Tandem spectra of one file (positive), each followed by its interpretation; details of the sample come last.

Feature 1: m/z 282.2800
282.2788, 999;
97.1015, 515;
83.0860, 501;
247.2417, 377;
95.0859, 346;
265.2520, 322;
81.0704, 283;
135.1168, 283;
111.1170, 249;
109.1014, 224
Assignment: A weak lead: FA 18:1 amide, C18H35NO, [M+H]+. Eluted at 5.7 min.
Fragment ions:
- 282.2788: precursor
- 265.2520: C18H33O+ loss of NH3
- 247.2417: C18H31+ loss of H2O + NH3
- 135.1168: C10H15+ loss of C8H21NO
- 111.1170: C8H15+ loss of C10H21NO
- 109.1014: C8H13+ loss of C10H23NO
- 97.1015: C7H13+ loss of C11H23NO
- 95.0859: C7H11+ loss of C11H25NO
- 83.0860: C6H11+ loss of C12H25NO
- 81.0704: C6H9+

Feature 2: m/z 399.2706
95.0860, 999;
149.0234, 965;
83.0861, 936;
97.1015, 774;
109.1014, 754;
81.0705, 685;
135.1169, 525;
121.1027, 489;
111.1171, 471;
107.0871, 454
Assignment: By mass alone: 135.1169 C10H15+, 111.1171 C8H15+, 109.1014 C8H13+, 97.1015 C7H13+, 95.0860 C7H11+, 83.0861 C6H11+, 81.0705 C6H9+. Eluted at 5.6 min.

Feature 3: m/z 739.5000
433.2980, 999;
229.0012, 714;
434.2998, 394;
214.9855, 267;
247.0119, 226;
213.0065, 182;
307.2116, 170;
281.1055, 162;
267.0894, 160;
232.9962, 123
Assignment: Candidate ion formulas, none certain: C40H72N2O8P+ 0.11. Eluted at 5.7 min.

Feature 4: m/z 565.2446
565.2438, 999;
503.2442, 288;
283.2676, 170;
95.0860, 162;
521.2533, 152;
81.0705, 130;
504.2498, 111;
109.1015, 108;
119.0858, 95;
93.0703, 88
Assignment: By mass alone: 119.0858 C9H11+, 109.1015 C8H13+, 95.0860 C7H11+, 93.0703 C7H9+, 81.0705 C6H9+. Eluted at 5.8 min.

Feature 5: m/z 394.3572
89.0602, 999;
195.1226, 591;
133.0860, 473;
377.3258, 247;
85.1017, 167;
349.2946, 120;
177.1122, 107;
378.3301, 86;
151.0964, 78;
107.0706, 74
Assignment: By mass alone: 107.0706 C4H11O3+, 89.0602 C4H9O2+, 85.1017 C6H13+. Often a marker: 89.0602 (polyethylene glycol unit); isomers are possible. Eluted at 5.6 min.

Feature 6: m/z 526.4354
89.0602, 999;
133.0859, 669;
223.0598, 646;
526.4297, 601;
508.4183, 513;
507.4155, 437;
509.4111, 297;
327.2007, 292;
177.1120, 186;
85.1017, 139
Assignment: Mass differences fit NH3 to 509.4111. By mass alone: 89.0602 C4H9O2+, 85.1017 C6H13+. Often a marker: 89.0602 (polyethylene glycol unit); isomers are possible. Eluted at 5.6 min.

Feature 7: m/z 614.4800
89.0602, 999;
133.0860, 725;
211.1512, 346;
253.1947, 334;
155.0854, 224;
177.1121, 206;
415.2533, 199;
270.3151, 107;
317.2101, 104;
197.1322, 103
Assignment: By mass alone: 155.0854 C12H11+, 89.0602 C4H9O2+. Often a marker: 89.0602 (polyethylene glycol unit); isomers are possible. Eluted at 5.6 min.

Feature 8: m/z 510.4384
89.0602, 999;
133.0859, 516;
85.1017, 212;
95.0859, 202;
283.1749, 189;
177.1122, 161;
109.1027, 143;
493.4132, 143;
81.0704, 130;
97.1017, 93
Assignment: Tentatively CCCCCCCCCCCCCCCOCCOCCOCCOCCOCCOCCO or a related isomer (C27H56O7, [M+NH4]+). Class: Organooxygen compounds. Eluted at 5.8 min.
Ranked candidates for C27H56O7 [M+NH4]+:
- 0.51 CCCCCCCCCCCCCCCOCCOCCOCCOCCOCCOCCO
- 0.49 something else
Fragment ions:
- 493.4132: C27H57O7+ loss of NH3
- 283.1749: C12H27O7+
- 97.1017: C7H13+
- 95.0859: C7H11+
- 85.1017: C6H13+
- 81.0704: C6H9+

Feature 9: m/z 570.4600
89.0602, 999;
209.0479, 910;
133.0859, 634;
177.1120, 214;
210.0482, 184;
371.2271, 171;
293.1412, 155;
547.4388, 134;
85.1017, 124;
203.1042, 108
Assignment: Likely formula C29H60O9 ([M+NH4]+, ion C29H64NO9+). A better scan would help confirm this. Eluted at 5.6 min.
Ranked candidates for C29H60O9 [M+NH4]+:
- 0.19 CCCCCCCCCCCC(C)OCCOCCOCCOCCOCCOCCOCCOCCO
- 0.10 CCCCCCCCCCCCCOCCOCCOCCOCCOCCOCCOCCOCCO
- 0.03 CCCCCCCCCCC(CC)OCCOCCOCCOCCOCCOCCOCCOCCO (in silico)
- 0.68 something else
Fragment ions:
- 371.2271: C16H35O9+ loss of C13H29N
- 177.1120: C8H17O4+
- 133.0859: C6H13O3+
- 89.0602: C4H9O2+
- 85.1017: C6H13+

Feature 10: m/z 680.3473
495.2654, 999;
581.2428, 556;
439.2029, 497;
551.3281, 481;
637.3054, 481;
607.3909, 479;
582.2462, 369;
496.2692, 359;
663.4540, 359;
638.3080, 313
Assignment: Unknown. Eluted at 5.7 min.

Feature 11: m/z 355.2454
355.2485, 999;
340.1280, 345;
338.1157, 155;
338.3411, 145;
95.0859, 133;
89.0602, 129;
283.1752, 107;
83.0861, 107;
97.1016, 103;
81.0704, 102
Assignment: Composition C18H36NaO5+; not identified further. This ion alone may not settle the call. Eluted at 5.6 min.

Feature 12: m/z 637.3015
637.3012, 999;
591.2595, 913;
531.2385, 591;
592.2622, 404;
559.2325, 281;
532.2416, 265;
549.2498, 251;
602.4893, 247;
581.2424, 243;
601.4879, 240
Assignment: Best ion formula, uncertain: C37H41N4O6+. Eluted at 5.8 min.
Fragment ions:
- 637.3012: precursor
- 591.2595: C35H35N4O5+ loss of C2H6O
- 581.2424: C33H33N4O6+ loss of C4H8
- 559.2325: C34H31N4O4+ loss of C3H10O2
- 549.2498: C33H33N4O4+ loss of C4H8O2
- 531.2385: C33H31N4O3+ loss of C4H10O3

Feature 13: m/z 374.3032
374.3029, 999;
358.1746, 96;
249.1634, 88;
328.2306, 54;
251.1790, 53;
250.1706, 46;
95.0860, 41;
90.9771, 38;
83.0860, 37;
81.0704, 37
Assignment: Composition C22H41NNaO2+; not identified further. This ion alone may not settle the call. Eluted at 5.6 min.

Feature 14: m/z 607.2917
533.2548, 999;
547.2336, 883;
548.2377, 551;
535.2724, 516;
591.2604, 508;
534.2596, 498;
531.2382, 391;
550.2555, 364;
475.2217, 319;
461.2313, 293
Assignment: Unknown. Eluted at 5.8 min.

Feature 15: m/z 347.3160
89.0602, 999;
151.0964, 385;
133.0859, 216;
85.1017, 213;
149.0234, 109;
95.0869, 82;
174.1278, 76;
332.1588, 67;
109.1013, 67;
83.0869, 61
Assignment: Tentatively 2-[2-(2-tetradecoxyethoxy)ethoxy]ethanol, CCCCCCCCCCCCCCOCCOCCOCCO or a related isomer (C20H42O4, [M+H]+). Eluted at 5.7 min.
Ranked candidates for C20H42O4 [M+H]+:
- 0.70 2-[2-(2-tetradecoxyethoxy)ethoxy]ethanol, CCCCCCCCCCCCCCOCCOCCOCCO
- 0.30 something else
Fragment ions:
- 151.0964: C6H15O4+ loss of C14H28
- 109.1013: C8H13+
- 85.1017: C6H13+

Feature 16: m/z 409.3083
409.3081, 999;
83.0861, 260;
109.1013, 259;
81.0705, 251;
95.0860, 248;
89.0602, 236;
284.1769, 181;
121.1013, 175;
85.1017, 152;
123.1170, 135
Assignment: Best ion formula, uncertain: C28H41O2+. A better scan would help confirm this. Eluted at 5.8 min.
Fragment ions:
- 409.3081: precursor
- 284.1769: C19H24O2+•
- 123.1170: C9H15+
- 121.1013: C9H13+
- 109.1013: C8H13+
- 95.0860: C7H11+
- 85.1017: C6H13+
- 83.0861: C6H11+
- 81.0705: C6H9+

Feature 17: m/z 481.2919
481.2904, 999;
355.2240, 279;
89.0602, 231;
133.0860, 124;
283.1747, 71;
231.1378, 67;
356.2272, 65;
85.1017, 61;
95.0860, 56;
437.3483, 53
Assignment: Likely formula C28H42O5 ([M+Na]+, ion C28H42NaO5+). This ion alone may not settle the call. Eluted at 5.7 min.
Fragment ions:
- 481.2904: precursor
- 355.2240: C21H32NaO3+ loss of C7H10O2
- 231.1378: C15H19O2+
- 95.0860: C7H11+
- 85.1017: C6H13+

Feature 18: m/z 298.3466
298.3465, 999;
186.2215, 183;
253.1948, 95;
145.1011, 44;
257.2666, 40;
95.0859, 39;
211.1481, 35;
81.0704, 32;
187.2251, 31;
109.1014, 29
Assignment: Composition C20H44N+; not identified further. Eluted at 5.6 min.

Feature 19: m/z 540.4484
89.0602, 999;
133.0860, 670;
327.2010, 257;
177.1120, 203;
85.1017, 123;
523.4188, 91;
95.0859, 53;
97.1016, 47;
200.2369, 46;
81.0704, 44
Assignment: Tentatively CCCCCCCCCCCCCCOCCOCCOCCOCCOCCOCCOCCO or a related isomer (C28H58O8, [M+NH4]+). Eluted at 5.7 min.
Ranked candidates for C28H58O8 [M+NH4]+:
- 0.52 CCCCCCCCCCCCCCOCCOCCOCCOCCOCCOCCOCCO
- 0.48 something else
Fragment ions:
- 523.4188: C28H59O8+ loss of NH3
- 327.2010: C14H31O8+
- 200.2369: C13H30N+
- 97.1016: C7H13+
- 95.0859: C7H11+
- 85.1017: C6H13+
- 81.0704: C6H9+

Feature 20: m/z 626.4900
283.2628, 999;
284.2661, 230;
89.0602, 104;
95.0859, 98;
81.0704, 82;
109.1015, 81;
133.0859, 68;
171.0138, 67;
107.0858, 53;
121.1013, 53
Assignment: By mass alone: 121.1013 C9H13+, 109.1015 C8H13+, 107.0858 C8H11+, 95.0859 C7H11+, 89.0602 C4H9O2+, 81.0704 C6H9+. Eluted at 5.8 min.

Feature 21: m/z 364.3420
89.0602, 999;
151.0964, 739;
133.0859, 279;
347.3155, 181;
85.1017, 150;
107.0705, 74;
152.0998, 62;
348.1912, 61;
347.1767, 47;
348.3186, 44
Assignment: Tentatively 2-[2-(2-tetradecoxyethoxy)ethoxy]ethanol, CCCCCCCCCCCCCCOCCOCCOCCO or a related isomer (C20H42O4, [M+NH4]+). Eluted at 5.7 min.
Ranked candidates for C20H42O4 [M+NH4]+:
- 0.60 2-[2-(2-tetradecoxyethoxy)ethoxy]ethanol, CCCCCCCCCCCCCCOCCOCCOCCO
- 0.40 something else
Fragment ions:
- 347.3155: C20H43O4+ loss of NH3
- 151.0964: C6H15O4+
- 107.0705: C4H11O3+
- 85.1017: C6H13+

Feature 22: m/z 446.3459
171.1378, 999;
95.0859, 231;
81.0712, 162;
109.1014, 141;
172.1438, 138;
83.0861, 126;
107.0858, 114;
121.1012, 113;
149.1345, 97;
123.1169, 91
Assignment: Likely formula C24H44O6 ([M+NH4]+, ion C24H48NO6+). Eluted at 5.7 min.
Fragment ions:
- 171.1378: C10H19O2+
- 123.1169: C9H15+
- 121.1012: C9H13+
- 109.1014: C8H13+
- 107.0858: C8H11+
- 95.0859: C7H11+
- 83.0861: C6H11+

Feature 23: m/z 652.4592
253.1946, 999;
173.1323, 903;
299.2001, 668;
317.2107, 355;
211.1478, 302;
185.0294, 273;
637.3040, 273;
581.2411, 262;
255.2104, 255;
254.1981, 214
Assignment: Likely formula C40H58O6 ([M+NH4]+, ion C40H62NO6+). A better scan would help confirm this. Eluted at 5.8 min.
Fragment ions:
- 317.2107: C20H29O3+
- 299.2001: C20H27O2+
- 255.2104: C19H27+
- 253.1946: C19H25+
- 211.1478: C16H19+
- 173.1323: C13H17+

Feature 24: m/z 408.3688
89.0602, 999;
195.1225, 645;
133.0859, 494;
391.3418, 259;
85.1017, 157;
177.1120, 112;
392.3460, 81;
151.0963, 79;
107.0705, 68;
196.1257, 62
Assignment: Tentatively 2-[2-[2-(2-tetradecoxyethoxy)ethoxy]ethoxy]ethanol, CCCCCCCCCCCCCCOCCOCCOCCOCCO or a related isomer (C22H46O5, [M+NH4]+). Eluted at 5.7 min.
Ranked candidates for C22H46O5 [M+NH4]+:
- 0.69 2-[2-[2-(2-tetradecoxyethoxy)ethoxy]ethoxy]ethanol, CCCCCCCCCCCCCCOCCOCCOCCOCCO
- 0.31 something else
Fragment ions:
- 391.3418: C22H47O5+ loss of NH3
- 195.1225: C8H19O5+
- 151.0963: C6H15O4+
- 107.0705: C4H11O3+
- 85.1017: C6H13+

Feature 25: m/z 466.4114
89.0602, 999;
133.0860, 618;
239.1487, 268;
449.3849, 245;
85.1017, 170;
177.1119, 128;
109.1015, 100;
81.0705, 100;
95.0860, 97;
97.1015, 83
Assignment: Tentatively CCCCCCCCCCCCCCCOCCOCCOCCOCCOCCO or a related isomer (C25H52O6, [M+NH4]+). Eluted at 5.8 min.
Ranked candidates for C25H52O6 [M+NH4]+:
- 0.51 CCCCCCCCCCCCCCCOCCOCCOCCOCCOCCO
- 0.49 something else
Fragment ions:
- 449.3849: C25H53O6+ loss of NH3
- 239.1487: C10H23O6+
- 109.1015: C8H13+
- 97.1015: C7H13+
- 95.0860: C7H11+
- 85.1017: C6H13+
- 81.0705: C6H9+

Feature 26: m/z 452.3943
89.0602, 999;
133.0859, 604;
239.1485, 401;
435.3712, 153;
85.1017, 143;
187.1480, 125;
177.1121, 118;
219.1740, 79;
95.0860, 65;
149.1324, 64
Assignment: Tentatively CCCCCCCCCCCCCCOCCOCCOCCOCCOCCO or a related isomer (C24H50O6, [M+NH4]+). Eluted at 5.7 min.
Ranked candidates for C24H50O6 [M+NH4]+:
- 0.52 CCCCCCCCCCCCCCOCCOCCOCCOCCOCCO
- 0.48 something else
Fragment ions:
- 435.3712: C24H51O6+ loss of NH3
- 239.1485: C10H23O6+
- 219.1740: C15H23O+
- 187.1480: C14H19+
- 149.1324: C11H17+
- 95.0860: C7H11+
- 85.1017: C6H13+

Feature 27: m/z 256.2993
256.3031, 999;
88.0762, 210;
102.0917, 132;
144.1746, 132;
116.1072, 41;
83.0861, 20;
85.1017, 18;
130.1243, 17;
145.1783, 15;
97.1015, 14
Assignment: Composition C17H38N+; not identified further. A better scan would help confirm this. Eluted at 5.6 min.

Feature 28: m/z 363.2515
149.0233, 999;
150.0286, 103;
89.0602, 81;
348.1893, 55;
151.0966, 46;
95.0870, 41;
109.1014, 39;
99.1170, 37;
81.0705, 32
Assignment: Best ion formula, uncertain: C22H35O4+. The call may need more than this one scan. Eluted at 5.8 min.
Fragment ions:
- 151.0966: C6H15O4+
- 149.0233: C8H5O3+

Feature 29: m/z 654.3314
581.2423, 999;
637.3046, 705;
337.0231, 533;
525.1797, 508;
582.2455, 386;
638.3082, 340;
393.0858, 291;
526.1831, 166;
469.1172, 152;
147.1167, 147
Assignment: Tentatively CC(C)(C)c1ccc(OP2(=O)OCC3(CO2)COP(=O)(Oc2ccc(C(C)(C)C)cc2C(C)(C)C)OC3)c(C(C)(C)C)c1 (C33H50O8P2, [M+NH4]+). Eluted at 5.6 min.
Ranked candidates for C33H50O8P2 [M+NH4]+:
- 0.64 CC(C)(C)c1ccc(OP2(=O)OCC3(CO2)COP(=O)(Oc2ccc(C(C)(C)C)cc2C(C)(C)C)OC3)c(C(C)(C)C)c1
- 0.36 something else
Fragment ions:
- 637.3046: C33H51O8P2+ loss of NH3
- 581.2423: C29H43O8P2+ loss of C4H11N
- 525.1797: C25H35O8P2+ loss of C8H19N
- 469.1172: C21H27O8P2+ loss of C12H27N
- 393.0858: C15H23O8P2+
- 337.0231: C11H15O8P2+
- 147.1167: C11H15+

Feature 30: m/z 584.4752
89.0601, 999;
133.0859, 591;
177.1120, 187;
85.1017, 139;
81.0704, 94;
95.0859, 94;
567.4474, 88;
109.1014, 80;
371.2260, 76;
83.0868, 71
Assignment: Tentatively CCCCCCCCCCCCCCOCCOCCOCCOCCOCCOCCOCCOCCO or a related isomer (C30H62O9, [M+NH4]+). Eluted at 5.7 min.
Ranked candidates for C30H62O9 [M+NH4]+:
- 0.61 CCCCCCCCCCCCCCOCCOCCOCCOCCOCCOCCOCCOCCO
- 0.39 something else
Fragment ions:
- 567.4474: C30H63O9+ loss of NH3
- 177.1120: C8H17O4+
- 133.0859: C6H13O3+
- 109.1014: C8H13+
- 95.0859: C7H11+
- 89.0601: C4H9O2+
- 85.1017: C6H13+
- 81.0704: C6H9+

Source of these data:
Species named by the depositors: Homo sapiens
Instrument: Q Exactive
Preparation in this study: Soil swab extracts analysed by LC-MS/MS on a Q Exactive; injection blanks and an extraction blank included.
Health: post rupture
Material: soil beneath corpse left hip
Setting: pine forest
Time: 6 days since placement
Treatment: corpse decomposition
Project: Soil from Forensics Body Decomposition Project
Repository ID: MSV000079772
